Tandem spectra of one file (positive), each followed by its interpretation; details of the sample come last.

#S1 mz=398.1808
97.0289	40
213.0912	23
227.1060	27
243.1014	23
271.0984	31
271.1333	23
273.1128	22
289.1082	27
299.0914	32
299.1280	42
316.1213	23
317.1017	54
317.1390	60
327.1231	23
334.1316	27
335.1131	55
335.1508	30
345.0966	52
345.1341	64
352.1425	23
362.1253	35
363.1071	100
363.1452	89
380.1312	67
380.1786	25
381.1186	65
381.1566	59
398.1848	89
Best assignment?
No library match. Formula: undetermined. Neutral losses: NH3 to 381.1566, H2O + NH3 to 363.1452. Small ions: 97.0289 C5H5O2+. Observed at 222 s.

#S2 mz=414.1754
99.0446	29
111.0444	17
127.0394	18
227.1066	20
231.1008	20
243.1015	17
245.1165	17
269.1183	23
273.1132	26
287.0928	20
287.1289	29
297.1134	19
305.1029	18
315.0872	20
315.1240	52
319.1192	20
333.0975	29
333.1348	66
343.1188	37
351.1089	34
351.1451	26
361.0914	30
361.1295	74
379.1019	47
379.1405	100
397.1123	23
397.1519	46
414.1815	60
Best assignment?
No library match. Ranked ion formulas (unconfirmed): C19H28NO9+ (score 0.87, explains 76%). Top candidate: [M+NH4]+ of C19H24O9. If C19H28NO9+: fragment formulas: 379.1405 C19H23O8+, 361.1295 C19H21O7+, 351.1451 C18H23O7+, 351.1089 C17H19O8+, 343.1188 C19H19O6+, 333.1348 C18H21O6+, 333.0975 C17H17O7+, 319.1192 C17H19O6+, 315.1240 C18H19O5+, 315.0872 C17H15O6+, 305.1029 C16H17O6+, 297.1134 C18H17O4+, 287.1289 C17H19O4+, 287.0928 C16H15O5+, 273.1132 C16H17O4+, 269.1183 C17H17O3+, 227.1066 C15H15O2+, 127.0394 C6H7O3+, 111.0444 C6H7O2+, 99.0446 C5H7O2+. Neutral losses: H2O + NH3 to 379.1405. Observed at 223 s.

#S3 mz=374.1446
173.0962	18	C12H13O+
177.0909	19	C11H13O2+
189.0906	18	C12H13O2+
201.0910	18	C13H13O2+
203.1062	18	C13H15O2+
205.0862	23	C12H13O3+
219.1015	20	C13H15O3+
229.0858	18	C14H13O3+
231.1010	21
233.0810	26	C13H13O4+
247.0963	38	C14H15O4+
249.1116	18
251.0916	20	C13H15O5+
261.0761	19	C14H13O5+
265.1073	29	C14H17O5+
275.0914	42	C15H15O5+ (CH9NO4 lost)
275.1277	32
279.0869	25	C14H15O6+ (C2H9NO3 lost)
293.1021	81	C15H17O6+ (CH7NO3 lost)
293.1380	34
297.0977	18	C14H17O7+ (C2H7NO2 lost)
303.1230	30
311.1128	70	C15H19O7+ (CH5NO2 lost)
321.0967	62
321.1333	53
339.1072	100
339.1439	56
357.1172	48
Which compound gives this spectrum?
Likely formula C16H20O9 ([M+NH4]+, ion C16H24NO9+). (p = 0.99). Observed at 225 s.

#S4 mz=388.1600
89.0602	46	C4H9O2+
133.0860	33	C6H13O3+
201.0909	20	C13H13O2+
205.0854	22
219.1007	19
229.0856	20	C14H13O3+
243.1014	21	C15H15O3+
245.1170	19	C15H17O3+
247.0967	26	C14H15O4+
261.1124	33	C15H17O4+
271.0972	21	C16H15O4+
275.0915	19	C15H15O5+
279.1229	26	C15H19O5+
289.1074	55	C16H17O5+ (CH9NO4 lost)
289.1432	21
293.1023	24	C15H17O6+ (C2H9NO3 lost)
307.1176	69	C16H19O6+ (CH7NO3 lost)
317.1020	31	C17H17O6+ (H9NO3 lost)
317.1388	22
325.1284	55	C16H21O7+ (CH5NO2 lost)
335.1124	83
335.1492	35
353.0853	20
353.1228	100
353.1602	24
370.1782	52
371.1317	42
388.1631	35	C17H26NO9+ (precursor)
Which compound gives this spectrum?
Likely formula C17H22O9 ([M+NH4]+, ion C17H26NO9+). Likely class: Prenol lipids. (p = 0.98). Observed at 226 s.

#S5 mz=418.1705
201.0910	18	C13H13O2+
205.0856	18	C12H13O3+
217.0857	22	C13H13O3+
231.1014	22
233.1171	18	C14H17O3+
245.1163	21
259.0966	27	C15H15O4+
273.1125	27	C16H17O4+
277.1075	29	C15H17O5+
291.1231	32	C16H19O5+
301.1076	31	C17H17O5+
305.1025	29	C16H17O6+
309.0970	19	C15H17O7+
319.1180	61	C17H19O6+ (CH9NO4 lost)
323.1126	30	C16H19O7+ (C2H9NO3 lost)
337.0909	24
337.1285	67	C17H21O7+ (CH7NO3 lost)
347.1123	44
351.1071	18
355.0970	19
355.1398	37	C17H23O8+ (CH5NO2 lost)
365.1228	100
365.1609	23
383.0951	18
383.1339	83	C18H23O9+ (H2O + NH3 lost)
400.1363	18
401.1427	24
418.1730	22	C18H28NO10+ (precursor)
What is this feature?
Likely formula C18H24O10 ([M+NH4]+, ion C18H28NO10+). (p = 0.92). Observed at 230 s.

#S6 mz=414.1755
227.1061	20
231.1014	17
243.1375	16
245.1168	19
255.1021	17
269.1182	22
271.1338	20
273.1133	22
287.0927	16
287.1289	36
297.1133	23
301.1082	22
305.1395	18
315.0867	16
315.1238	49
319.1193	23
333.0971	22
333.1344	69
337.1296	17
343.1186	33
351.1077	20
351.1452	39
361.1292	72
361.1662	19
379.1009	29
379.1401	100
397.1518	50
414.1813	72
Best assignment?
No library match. Ranked ion formulas (unconfirmed): C19H28NO9+ (score 0.90, explains 78%). Top candidate: [M+NH4]+ of C19H24O9. If C19H28NO9+: fragment formulas: 379.1401 C19H23O8+, 361.1292 C19H21O7+, 351.1452 C18H23O7+, 351.1077 C17H19O8+, 343.1186 C19H19O6+, 337.1296 C17H21O7+, 333.1344 C18H21O6+, 333.0971 C17H17O7+, 319.1193 C17H19O6+, 315.1238 C18H19O5+, 315.0867 C17H15O6+, 305.1395 C17H21O5+, 301.1082 C17H17O5+, 297.1133 C18H17O4+, 287.1289 C17H19O4+, 287.0927 C16H15O5+, 273.1133 C16H17O4+, 271.1338 C17H19O3+, 269.1182 C17H17O3+, 255.1021 C16H15O3+, 231.1014 C14H15O3+. Neutral losses: H2O + NH3 to 379.1401. Observed at 247 s.

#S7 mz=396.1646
111.0444	15	C6H7O2+
173.0955	15
227.1071	18	C15H15O2+
255.1022	18	C16H15O3+
269.1177	17	C17H17O3+
271.1335	18	C17H19O3+
287.1280	27	C17H19O4+
297.1122	20	C18H17O4+ (CH9NO4 lost)
304.1216	20
314.1428	16
315.1229	45	C18H19O5+ (CH7NO3 lost)
315.1593	26
318.1353	16	C17H20NO5+ (C2H6O3 lost)
332.1161	22
332.1516	23
333.1343	42	C18H21O6+ (CH5NO2 lost)
343.1177	39	C19H19O6+ (2 H2O + NH3 lost)
343.1549	25
350.1212	17
350.1608	19	C18H24NO6+ (CH2O2 lost)
360.1470	26
361.1289	88	C19H21O7+ (H2O + NH3 lost)
361.1659	32
378.1185	21
378.1560	53	C19H24NO7+ (H2O lost)
379.1381	100
379.1768	16
396.1655	66	C19H26NO8+ (precursor)
Which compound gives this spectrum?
Composition C19H26NO8+; not identified further. (p = 1.00). Observed at 254 s.

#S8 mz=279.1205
105.0703	3	C8H9+
107.0859	3	C8H11+
109.0651	2	C7H9O+
119.0859	2	C9H11+
124.0758	3
131.0855	2	C10H11+
133.1012	2	C10H13+
145.1013	4	C11H13+
159.0806	3	C11H11O+
159.1169	3	C12H15+
161.0959	2	C11H13O+
173.0960	5	C12H13O+
177.0906	4	C11H13O2+
187.1116	4	C13H15O+ (H5NaO4 lost)
191.1061	3
201.0902	3
205.1217	2
215.1052	4	C12H16NaO2+ (CH2O2 + H2O lost)
219.0987	3
221.0785	4	C10H14NaO4+ (C3H6O lost)
233.0792	2	C11H14NaO4+ (C2H6O lost)
233.1145	5	C12H18NaO3+ (CH2O2 lost)
234.1122	3
243.1001	2
247.1115	2
261.0782	2
261.1140	6
279.1216	100	C13H20NaO5+ (precursor)
What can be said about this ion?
Best ion formula, uncertain: C13H20NaO5+. This ion alone may not settle the call. (p = 0.90). Observed at 269 s.

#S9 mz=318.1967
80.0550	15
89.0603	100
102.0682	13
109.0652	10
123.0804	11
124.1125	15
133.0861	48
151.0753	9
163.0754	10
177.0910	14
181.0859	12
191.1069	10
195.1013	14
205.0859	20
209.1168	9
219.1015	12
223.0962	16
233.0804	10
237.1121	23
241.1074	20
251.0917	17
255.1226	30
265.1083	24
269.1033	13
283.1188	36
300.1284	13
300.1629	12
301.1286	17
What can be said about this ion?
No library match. Formula: undetermined. Small ions: 124.1125 C8H14N+, 109.0652 C7H9O+, 89.0603 C4H9O2+. Observed at 283 s.

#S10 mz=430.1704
89.0602	29	C4H9O2+
203.1065	25	C13H15O2+
229.1219	25
243.1016	27
257.1171	29	C16H17O3+
261.1121	27	C15H17O4+
271.0970	32	C16H15O4+
275.1261	26
285.1122	31	C17H17O4+
289.1074	44	C16H17O5+
303.1232	46	C17H19O5+
313.1435	29
317.1018	40
317.1384	28	C18H21O5+
321.1338	34	C17H21O6+
331.1175	51
331.1543	48
335.1125	40	C17H19O7+ (C2H9NO3 lost)
335.1491	26	C18H23O6+ (CH5NO4 lost)
349.1282	78	C18H21O7+ (CH7NO3 lost)
349.1650	44
359.1491	45
367.1391	66	C18H23O8+ (CH5NO2 lost)
377.1221	67
377.1607	60
395.1330	100
395.1717	63
413.1361	34
What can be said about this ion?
Likely formula C19H24O10 ([M+NH4]+, ion C19H28NO10+). (p = 0.96). Observed at 289 s.

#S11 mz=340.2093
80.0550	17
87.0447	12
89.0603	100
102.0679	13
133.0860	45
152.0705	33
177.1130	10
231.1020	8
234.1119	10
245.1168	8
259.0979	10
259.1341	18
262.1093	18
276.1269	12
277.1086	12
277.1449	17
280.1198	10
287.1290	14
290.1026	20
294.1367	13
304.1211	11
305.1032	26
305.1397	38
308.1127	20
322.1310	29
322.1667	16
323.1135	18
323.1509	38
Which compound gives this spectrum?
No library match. Formula: undetermined. Small ions: 133.0860 C6H13O3+, 89.0603 C4H9O2+, 87.0447 C4H7O2+. Observed at 291 s.

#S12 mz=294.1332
83.0497	4
87.0446	26	C4H7O2+
105.0550	7	C4H9O3+
111.0443	3
138.0913	15	C8H12NO+
139.0389	9	C7H7O3+
150.0914	59	C9H12NO+
155.0702	9	C8H11O3+
161.0961	3
173.0811	7	C8H13O4+
188.1057	4
191.0913	6	C8H15O5+
202.1225	9	C13H16NO+ (C2H4O4 lost)
203.1071	4	C13H15O2+ (C2H5NO3 lost)
220.0965	4	C12H14NO3+ (C3H6O2 lost)
221.1171	7	C13H17O3+ (C2H3NO2 lost)
230.1171	14
234.1115	5
248.1277	11
258.1123	56	C15H16NO3+ (2 H2O lost)
262.1065	3
276.1229	91	C15H18NO4+ (H2O lost)
276.1568	4
294.1335	100	C15H20NO5+ (precursor)
What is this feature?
Likely formula C15H19NO5 ([M+H]+, ion C15H20NO5+). (p = 0.81). Observed at 297 s.

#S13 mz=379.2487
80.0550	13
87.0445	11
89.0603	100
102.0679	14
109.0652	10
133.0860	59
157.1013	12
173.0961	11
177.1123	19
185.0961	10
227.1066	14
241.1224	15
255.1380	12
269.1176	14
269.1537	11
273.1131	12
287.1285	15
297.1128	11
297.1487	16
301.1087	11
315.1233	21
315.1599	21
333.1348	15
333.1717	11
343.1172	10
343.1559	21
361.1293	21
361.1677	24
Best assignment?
Best ion formula, uncertain: C22H35O5+. Observed at 300 s.

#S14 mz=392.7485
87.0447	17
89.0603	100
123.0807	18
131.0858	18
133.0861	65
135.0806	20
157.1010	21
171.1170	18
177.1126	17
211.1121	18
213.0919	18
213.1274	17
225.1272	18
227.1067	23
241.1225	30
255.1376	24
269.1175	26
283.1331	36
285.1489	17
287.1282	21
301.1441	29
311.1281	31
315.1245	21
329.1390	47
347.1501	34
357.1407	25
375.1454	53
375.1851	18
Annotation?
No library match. Formula: undetermined. Small ions: 171.1170 C13H15+, 135.0806 C9H11O+, 133.0861 C6H13O3+, 131.0858 C10H11+, 123.0807 C8H11O+, 89.0603 C4H9O2+, 87.0447 C4H7O2+. Observed at 307 s.

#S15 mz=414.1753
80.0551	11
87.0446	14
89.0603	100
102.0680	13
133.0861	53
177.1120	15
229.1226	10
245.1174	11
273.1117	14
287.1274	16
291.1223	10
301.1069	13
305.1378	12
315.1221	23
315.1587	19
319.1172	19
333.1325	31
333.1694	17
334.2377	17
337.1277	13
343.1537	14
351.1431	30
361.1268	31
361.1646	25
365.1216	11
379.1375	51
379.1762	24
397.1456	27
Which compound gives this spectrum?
Likely formula C19H24O9 ([M+NH4]+, ion C19H28NO9+). Observed at 311 s.

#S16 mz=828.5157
87.0447	23	C4H7O2+
89.0603	100	C4H9O2+
131.0706	6	C6H11O3+
133.0861	59	C6H13O3+
175.0971	3
177.1120	13	C8H17O4+
Best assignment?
Tentatively OCCOCCOCCOCCOCCOCCOCCOCCOCCOCCOCCOCCOCCOCCOCCOCCOCCOCCO (C36H74O19, [M+NH4]+). Likely class: Organooxygen compounds. (p = 0.69). Observed at 313 s.
Ranked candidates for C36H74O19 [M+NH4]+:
- OCCOCCOCCOCCOCCOCCOCCOCCOCCOCCOCCOCCOCCOCCOCCOCCOCCOCCO: 0.69
- other: 0.31

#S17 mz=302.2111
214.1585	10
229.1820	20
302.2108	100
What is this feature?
Best ion formula, uncertain: C19H28NO2+. Observed at 315 s.

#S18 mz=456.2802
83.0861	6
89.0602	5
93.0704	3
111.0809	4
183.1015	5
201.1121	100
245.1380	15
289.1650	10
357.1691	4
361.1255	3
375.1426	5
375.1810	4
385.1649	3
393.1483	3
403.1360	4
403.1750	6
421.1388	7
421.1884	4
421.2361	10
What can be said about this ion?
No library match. Formula: undetermined. Small ions: 89.0602 C4H9O2+, 83.0861 C6H11+. Observed at 351 s.

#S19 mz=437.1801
83.0497	15	C5H7O+
93.0704	15	C7H9+
95.0496	14	C6H7O+
107.0860	17	C8H11+
109.0650	18	C7H9O+
119.0857	20	C9H11+
123.0809	15	C8H11O+
133.1014	17	C10H13+
135.0806	16	C9H11O+
145.1012	16	C11H13+
157.1011	14	C12H13+
163.0753	17	C10H11O2+
177.0908	14	C11H13O2+
187.1120	15	C13H15O+
267.1381	15	C18H19O2+
299.1285	17	C18H19O4+
309.1487	15	C20H21O3+
313.1438	19	C19H21O4+
327.1588	18
355.1540	22	C21H23O5+ (CH6O4 lost)
359.1499	15	C20H23O6+ (C2H6O3 lost)
373.1648	27	C21H25O6+ (CH2O2 + H2O lost)
391.1752	24	C21H27O7+ (CH2O2 lost)
401.1544	24
405.2678	15
419.1680	31
420.1678	14
437.1829	100	C22H29O9+ (precursor)
Best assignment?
Best ion formula, uncertain: C22H29O9+. (p = 0.86). Observed at 351 s.
Ranked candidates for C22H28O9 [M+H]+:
- holocanthone, CC(=O)OC1C(=O)OC2CC3C(C)=CC(=O)C(O)C3(C)C3C4(O)OCC23C1C(C)C4O: 0.19
- other: 0.81

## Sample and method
Source given for the study: environmental samples
Instrument: Q Exactive
Time: 20 h
Treatment: xenobiotic mix spike
Dose: 10 ng
Storage ph: 2
Material: seawater extracted on PPL resin
Setting: coastal seawater pier
Project: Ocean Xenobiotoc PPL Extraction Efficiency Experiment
